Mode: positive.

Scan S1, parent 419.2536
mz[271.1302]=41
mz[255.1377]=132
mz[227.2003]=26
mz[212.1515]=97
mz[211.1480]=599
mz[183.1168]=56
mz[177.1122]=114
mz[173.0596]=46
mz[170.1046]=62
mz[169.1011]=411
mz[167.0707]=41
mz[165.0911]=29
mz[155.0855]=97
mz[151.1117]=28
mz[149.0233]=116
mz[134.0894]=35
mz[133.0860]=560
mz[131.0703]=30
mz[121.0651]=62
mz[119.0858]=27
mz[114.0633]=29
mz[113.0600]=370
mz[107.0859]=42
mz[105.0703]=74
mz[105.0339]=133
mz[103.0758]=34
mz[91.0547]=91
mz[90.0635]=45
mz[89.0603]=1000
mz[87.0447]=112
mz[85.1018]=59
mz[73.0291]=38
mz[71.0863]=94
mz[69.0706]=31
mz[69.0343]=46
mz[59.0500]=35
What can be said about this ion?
By mass alone: 155.0855 C12H11+, 121.0651 C8H9O+, 113.0600 C6H9O2+, 105.0703 C8H9+, 91.0547 C7H7+, 89.0603 C4H9O2+, 87.0447 C4H7O2+, 85.1018 C6H13+, 71.0863 C5H11+. Commonly read as 89.0603 (polyethylene glycol unit), though other structures fit. No formula scored well. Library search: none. Retention 14.9 min.

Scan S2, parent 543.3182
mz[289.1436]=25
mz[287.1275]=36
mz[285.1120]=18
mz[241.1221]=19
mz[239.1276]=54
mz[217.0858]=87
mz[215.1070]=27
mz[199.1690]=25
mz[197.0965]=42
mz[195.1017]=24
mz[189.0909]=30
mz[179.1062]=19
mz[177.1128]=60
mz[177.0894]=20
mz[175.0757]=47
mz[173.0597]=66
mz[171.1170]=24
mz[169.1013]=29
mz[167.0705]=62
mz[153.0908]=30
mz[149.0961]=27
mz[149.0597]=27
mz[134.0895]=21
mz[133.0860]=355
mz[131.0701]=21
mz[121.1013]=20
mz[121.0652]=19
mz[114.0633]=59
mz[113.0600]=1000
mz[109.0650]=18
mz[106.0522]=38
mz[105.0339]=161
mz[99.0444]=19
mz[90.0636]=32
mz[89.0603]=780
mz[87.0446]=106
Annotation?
By mass alone: 113.0600 C6H9O2+, 89.0603 C4H9O2+, 87.0446 C4H7O2+. Commonly read as 89.0603 (polyethylene glycol unit), though other structures fit. No formula scored well. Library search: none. Retention 14.8 min.

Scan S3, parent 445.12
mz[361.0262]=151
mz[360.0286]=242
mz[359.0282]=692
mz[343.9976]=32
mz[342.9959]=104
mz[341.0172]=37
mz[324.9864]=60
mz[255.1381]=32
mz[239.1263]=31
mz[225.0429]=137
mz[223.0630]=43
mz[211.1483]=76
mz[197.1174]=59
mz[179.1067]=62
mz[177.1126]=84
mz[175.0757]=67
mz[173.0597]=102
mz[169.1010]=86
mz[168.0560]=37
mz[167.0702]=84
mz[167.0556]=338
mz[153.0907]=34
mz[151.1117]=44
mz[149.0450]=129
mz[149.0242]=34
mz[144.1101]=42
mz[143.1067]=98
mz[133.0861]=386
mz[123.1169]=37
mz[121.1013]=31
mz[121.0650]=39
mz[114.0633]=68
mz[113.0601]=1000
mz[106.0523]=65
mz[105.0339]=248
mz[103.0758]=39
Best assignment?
Reads as siloxane background ion. Estimated probability 0.95. Retention 14.7 min.

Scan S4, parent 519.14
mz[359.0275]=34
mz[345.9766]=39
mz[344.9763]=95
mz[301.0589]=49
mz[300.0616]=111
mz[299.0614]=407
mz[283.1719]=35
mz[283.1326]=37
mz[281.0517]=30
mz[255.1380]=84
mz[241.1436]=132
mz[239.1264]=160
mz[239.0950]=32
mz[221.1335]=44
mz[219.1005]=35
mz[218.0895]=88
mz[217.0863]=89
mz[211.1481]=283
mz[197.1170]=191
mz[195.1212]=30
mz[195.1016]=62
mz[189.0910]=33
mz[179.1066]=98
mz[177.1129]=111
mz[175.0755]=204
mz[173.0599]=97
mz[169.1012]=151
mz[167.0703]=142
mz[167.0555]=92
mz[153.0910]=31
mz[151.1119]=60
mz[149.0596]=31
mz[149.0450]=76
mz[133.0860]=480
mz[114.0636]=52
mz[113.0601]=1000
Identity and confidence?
By mass alone: 169.1012 C13H13+, 113.0601 C6H9O2+. No formula scored well. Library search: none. Retention 14.7 min.

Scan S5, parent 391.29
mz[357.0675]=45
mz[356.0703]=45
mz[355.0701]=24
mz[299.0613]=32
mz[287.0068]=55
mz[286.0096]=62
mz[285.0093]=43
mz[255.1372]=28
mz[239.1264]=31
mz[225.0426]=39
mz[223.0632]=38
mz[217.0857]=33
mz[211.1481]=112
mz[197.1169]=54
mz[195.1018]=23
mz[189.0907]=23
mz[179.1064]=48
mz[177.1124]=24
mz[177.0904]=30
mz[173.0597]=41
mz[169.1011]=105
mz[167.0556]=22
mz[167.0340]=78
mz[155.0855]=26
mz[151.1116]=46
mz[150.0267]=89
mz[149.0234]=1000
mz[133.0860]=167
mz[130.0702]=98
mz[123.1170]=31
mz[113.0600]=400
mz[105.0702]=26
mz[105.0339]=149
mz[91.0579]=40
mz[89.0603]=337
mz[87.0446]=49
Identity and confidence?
By mass alone: 113.0600 C6H9O2+, 89.0603 C4H9O2+. Commonly read as 89.0603 (polyethylene glycol unit), though other structures fit. No formula scored well. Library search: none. Retention 14.8 min.

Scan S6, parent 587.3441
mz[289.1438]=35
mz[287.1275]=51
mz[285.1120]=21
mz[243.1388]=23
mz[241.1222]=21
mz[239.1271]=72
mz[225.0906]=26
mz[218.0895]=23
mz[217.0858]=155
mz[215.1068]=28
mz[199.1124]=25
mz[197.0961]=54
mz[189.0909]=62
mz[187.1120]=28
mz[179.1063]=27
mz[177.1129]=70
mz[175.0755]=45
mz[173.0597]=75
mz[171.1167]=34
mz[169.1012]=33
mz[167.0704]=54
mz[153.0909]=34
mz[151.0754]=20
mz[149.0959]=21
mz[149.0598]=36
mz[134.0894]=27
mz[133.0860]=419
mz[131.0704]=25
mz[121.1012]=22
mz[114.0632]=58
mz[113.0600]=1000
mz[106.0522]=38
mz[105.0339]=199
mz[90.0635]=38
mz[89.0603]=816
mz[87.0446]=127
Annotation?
By mass alone: 113.0600 C6H9O2+, 89.0603 C4H9O2+, 87.0446 C4H7O2+. Commonly read as 89.0603 (polyethylene glycol unit), though other structures fit. No formula scored well. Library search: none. Retention 14.6 min.

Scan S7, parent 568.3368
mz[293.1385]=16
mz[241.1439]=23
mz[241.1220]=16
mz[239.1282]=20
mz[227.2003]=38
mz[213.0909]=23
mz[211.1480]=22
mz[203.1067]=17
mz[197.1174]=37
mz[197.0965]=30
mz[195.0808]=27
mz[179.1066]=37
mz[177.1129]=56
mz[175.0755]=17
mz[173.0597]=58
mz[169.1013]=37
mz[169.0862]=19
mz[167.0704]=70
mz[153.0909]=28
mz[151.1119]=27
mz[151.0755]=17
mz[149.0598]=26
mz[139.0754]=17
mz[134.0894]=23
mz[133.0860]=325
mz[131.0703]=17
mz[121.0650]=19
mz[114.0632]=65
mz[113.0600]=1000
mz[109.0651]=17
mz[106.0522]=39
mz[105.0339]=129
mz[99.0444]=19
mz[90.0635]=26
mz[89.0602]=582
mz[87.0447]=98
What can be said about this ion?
By mass alone: 113.0600 C6H9O2+, 89.0602 C4H9O2+, 87.0447 C4H7O2+. Commonly read as 89.0602 (polyethylene glycol unit), though other structures fit. No formula scored well. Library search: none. Retention 14.7 min.

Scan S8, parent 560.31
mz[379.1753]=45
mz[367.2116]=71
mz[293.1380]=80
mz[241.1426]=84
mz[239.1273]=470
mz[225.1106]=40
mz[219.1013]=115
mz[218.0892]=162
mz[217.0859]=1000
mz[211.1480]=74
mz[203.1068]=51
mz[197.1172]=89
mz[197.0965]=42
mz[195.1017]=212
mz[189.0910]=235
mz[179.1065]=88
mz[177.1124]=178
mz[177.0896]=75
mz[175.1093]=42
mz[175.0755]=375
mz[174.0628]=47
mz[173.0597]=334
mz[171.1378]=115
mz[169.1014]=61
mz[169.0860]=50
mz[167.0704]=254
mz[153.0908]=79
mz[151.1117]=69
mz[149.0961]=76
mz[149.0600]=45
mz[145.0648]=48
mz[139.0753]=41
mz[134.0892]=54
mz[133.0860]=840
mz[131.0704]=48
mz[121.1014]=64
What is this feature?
By mass alone: 169.1014 C13H13+, 121.1014 C9H13+. No formula scored well. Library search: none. Retention 14.8 min.

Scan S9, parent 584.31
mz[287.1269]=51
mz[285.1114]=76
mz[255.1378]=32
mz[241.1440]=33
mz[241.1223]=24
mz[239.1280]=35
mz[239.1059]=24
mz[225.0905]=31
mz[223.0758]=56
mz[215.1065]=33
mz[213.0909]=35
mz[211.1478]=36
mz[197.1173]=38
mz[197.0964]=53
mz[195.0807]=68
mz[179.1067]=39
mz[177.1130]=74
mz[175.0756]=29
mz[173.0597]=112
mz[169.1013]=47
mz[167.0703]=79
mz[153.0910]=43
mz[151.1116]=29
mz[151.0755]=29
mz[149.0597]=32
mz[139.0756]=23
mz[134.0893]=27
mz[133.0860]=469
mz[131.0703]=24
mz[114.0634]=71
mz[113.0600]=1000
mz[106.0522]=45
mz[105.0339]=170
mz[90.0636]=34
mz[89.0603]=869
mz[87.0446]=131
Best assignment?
By mass alone: 113.0600 C6H9O2+, 89.0603 C4H9O2+, 87.0446 C4H7O2+. Commonly read as 89.0603 (polyethylene glycol unit), though other structures fit. No formula scored well. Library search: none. Retention 14.7 min.

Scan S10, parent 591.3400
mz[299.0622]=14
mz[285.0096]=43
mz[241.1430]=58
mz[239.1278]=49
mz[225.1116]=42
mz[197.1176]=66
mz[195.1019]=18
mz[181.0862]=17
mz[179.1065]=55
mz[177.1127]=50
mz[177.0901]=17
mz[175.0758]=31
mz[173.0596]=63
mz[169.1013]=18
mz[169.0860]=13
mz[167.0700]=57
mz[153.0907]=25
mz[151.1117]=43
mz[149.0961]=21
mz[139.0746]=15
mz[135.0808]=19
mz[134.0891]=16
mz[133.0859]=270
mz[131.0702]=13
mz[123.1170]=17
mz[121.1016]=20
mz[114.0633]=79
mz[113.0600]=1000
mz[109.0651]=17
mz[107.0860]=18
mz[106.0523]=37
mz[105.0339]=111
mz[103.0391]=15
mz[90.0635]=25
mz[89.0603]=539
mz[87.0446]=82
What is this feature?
By mass alone: 113.0600 C6H9O2+, 89.0603 C4H9O2+, 87.0446 C4H7O2+. Commonly read as 89.0603 (polyethylene glycol unit), though other structures fit. No formula scored well. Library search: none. Retention 14.9 min.

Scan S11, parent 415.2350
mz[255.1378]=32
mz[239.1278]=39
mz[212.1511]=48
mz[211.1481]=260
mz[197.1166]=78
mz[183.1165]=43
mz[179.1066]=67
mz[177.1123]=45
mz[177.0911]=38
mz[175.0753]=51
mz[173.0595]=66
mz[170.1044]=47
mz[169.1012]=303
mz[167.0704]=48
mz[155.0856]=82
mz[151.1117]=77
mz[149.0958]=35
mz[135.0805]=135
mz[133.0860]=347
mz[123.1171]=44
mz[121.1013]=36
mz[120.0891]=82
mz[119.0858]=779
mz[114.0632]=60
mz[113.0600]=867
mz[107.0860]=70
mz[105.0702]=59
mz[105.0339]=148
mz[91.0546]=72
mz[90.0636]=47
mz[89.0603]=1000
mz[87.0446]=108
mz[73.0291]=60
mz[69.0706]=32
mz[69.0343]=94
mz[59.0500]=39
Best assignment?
By mass alone: 169.1012 C13H13+, 155.0856 C12H11+, 119.0858 C9H11+, 113.0600 C6H9O2+, 107.0860 C8H11+, 105.0702 C8H9+, 91.0546 C7H7+, 89.0603 C4H9O2+, 87.0446 C4H7O2+, 73.0291 C3H5O2+, 69.0343 C4H5O+. Commonly read as 89.0603 (polyethylene glycol unit), though other structures fit. No formula scored well. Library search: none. Retention 14.9 min.

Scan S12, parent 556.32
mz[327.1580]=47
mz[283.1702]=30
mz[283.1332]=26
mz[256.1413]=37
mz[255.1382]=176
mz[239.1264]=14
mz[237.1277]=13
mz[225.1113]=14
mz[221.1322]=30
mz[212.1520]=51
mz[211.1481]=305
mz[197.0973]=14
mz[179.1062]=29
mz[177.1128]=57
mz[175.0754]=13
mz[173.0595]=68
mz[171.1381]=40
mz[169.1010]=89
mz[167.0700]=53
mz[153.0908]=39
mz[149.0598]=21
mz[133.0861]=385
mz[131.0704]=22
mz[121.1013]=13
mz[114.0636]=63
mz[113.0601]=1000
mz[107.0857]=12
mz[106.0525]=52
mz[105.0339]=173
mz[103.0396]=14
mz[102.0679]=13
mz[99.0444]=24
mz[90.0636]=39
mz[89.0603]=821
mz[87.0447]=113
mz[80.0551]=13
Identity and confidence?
By mass alone: 113.0601 C6H9O2+, 89.0603 C4H9O2+, 87.0447 C4H7O2+. Commonly read as 89.0603 (polyethylene glycol unit), though other structures fit. No formula scored well. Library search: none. Retention 14.8 min.

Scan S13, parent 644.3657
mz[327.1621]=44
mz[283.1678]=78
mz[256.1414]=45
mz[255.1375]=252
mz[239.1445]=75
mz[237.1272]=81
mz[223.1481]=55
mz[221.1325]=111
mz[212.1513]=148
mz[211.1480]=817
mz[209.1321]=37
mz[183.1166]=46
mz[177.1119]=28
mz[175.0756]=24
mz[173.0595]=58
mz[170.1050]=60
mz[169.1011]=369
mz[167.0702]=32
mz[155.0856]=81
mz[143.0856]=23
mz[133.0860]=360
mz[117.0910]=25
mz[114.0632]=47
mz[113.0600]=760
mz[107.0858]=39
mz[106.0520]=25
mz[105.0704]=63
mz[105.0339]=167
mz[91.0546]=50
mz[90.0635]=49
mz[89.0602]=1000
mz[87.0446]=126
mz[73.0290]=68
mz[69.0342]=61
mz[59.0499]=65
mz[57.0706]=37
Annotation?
By mass alone: 155.0856 C12H11+, 113.0600 C6H9O2+, 105.0704 C8H9+, 91.0546 C7H7+, 89.0602 C4H9O2+, 87.0446 C4H7O2+, 73.0290 C3H5O2+, 69.0342 C4H5O+, 59.0499 C3H7O+. Commonly read as 89.0602 (polyethylene glycol unit), though other structures fit. No formula scored well. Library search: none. Retention 14.9 min.

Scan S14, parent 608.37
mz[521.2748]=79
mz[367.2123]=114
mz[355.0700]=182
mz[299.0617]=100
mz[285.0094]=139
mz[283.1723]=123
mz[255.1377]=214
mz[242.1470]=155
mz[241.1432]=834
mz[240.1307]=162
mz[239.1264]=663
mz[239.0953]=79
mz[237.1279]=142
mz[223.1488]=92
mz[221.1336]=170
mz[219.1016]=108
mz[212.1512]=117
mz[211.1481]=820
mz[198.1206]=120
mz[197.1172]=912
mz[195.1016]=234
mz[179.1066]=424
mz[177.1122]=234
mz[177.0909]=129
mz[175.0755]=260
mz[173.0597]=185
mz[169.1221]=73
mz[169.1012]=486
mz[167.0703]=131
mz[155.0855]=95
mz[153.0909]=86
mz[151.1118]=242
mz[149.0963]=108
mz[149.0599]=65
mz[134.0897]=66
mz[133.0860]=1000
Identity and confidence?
By mass alone: 169.1012 C13H13+, 155.0855 C12H11+. No formula scored well. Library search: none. Retention 14.8 min.

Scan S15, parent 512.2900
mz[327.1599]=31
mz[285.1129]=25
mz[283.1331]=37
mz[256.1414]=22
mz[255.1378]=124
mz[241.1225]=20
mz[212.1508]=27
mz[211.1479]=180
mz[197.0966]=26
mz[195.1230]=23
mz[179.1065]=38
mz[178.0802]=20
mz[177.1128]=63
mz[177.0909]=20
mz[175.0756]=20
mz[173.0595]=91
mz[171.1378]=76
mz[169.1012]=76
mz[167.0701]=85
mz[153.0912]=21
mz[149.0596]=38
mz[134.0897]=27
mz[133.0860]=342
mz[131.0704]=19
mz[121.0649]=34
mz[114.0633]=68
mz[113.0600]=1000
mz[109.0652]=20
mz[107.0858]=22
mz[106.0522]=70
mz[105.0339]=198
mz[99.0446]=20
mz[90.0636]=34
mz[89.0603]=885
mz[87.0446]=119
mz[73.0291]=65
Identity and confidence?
By mass alone: 113.0600 C6H9O2+, 89.0603 C4H9O2+, 87.0446 C4H7O2+, 73.0291 C3H5O2+. Commonly read as 89.0603 (polyethylene glycol unit), though other structures fit. No formula scored well. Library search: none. Retention 14.7 min.

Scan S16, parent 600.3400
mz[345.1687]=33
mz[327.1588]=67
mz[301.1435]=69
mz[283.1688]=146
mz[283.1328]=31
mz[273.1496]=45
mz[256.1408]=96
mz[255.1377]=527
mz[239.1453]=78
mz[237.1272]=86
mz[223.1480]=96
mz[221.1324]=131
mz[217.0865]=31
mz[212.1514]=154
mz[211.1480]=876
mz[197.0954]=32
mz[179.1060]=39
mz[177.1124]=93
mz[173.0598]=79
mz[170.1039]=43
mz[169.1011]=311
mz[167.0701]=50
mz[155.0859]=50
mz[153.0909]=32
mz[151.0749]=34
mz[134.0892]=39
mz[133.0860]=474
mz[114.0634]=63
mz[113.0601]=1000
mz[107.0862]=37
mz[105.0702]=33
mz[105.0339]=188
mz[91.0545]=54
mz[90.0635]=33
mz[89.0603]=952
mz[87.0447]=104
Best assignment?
By mass alone: 155.0859 C12H11+, 113.0601 C6H9O2+, 91.0545 C7H7+, 89.0603 C4H9O2+, 87.0447 C4H7O2+. Commonly read as 89.0603 (polyethylene glycol unit), though other structures fit. No formula scored well. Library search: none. Retention 14.7 min.

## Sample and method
Sample origin: Theonella swinhoei
MS platform: Q Exactive
Preparation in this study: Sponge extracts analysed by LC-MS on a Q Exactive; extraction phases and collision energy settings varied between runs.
Project: Theonella swinhoei (white chemotype)
